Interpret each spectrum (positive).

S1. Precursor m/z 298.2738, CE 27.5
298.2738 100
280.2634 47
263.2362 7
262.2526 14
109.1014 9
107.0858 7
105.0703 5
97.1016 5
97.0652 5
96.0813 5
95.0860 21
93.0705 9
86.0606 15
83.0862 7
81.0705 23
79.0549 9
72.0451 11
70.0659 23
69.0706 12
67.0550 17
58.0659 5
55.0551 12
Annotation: C18H36NO2+; most likely C18H35NO2 as [M+H]+. No structure assigned.
Annotated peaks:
  m/z 55.0551 C4H7+
  m/z 58.0659 C3H8N+
  m/z 67.0550 C5H7+
  m/z 69.0706 C5H9+
  m/z 70.0659 C4H8N+
  m/z 72.0451 C3H6NO+
  m/z 79.0549 C6H7+
  m/z 81.0705 C6H9+
  m/z 83.0862 C6H11+
  m/z 86.0606 C4H8NO+
  m/z 93.0705 C7H9+
  m/z 95.0860 C7H11+
  m/z 96.0813 C6H10N+
  m/z 97.0652 C6H9O+
  m/z 97.1016 C7H13+
  m/z 105.0703 C8H9+
  m/z 107.0858 C8H11+
  m/z 109.1014 C8H13+
  m/z 262.2526 C18H32N+ loss of 2 H2O
  m/z 263.2362 C18H31O+ loss of H2O + NH3
  m/z 280.2634 C18H34NO+ loss of H2O
  m/z 298.2738 precursor

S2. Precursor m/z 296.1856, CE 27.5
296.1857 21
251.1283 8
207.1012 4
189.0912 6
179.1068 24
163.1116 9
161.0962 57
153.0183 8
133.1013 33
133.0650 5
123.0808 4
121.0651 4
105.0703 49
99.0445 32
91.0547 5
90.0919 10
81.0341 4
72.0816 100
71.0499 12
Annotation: C16H26NO4+; most likely C16H25NO4 as [M+H]+. No structure assigned.
Annotated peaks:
  m/z 71.0499 C4H7O+
  m/z 72.0816 C4H10N+
  m/z 81.0341 C5H5O+
  m/z 90.0919 C4H12NO+
  m/z 91.0547 C7H7+
  m/z 99.0445 C5H7O2+
  m/z 105.0703 C8H9+
  m/z 121.0651 C8H9O+
  m/z 123.0808 C8H11O+
  m/z 133.0650 C9H9O+
  m/z 133.1013 C10H13+
  m/z 153.0183 C7H5O4+
  m/z 161.0962 C11H13O+
  m/z 163.1116 C11H15O+
  m/z 179.1068 C11H15O2+
  m/z 207.1012 C12H15O3+ loss of C4H11NO
  m/z 251.1283 C14H19O4+ loss of C2H7N
  m/z 296.1857 precursor

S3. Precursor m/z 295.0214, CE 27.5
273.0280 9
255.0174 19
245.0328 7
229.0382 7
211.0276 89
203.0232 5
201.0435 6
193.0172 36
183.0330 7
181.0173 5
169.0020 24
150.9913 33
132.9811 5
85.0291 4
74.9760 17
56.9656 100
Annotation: Likely calcium adduct ion: CaC8H12N2O6Na+.

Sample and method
Source given for the study: Cheniella glauca
MS platform: Q Exactive
Project: Reference metabolome of Cheniella glauca, several tissues, redundant spectra removed
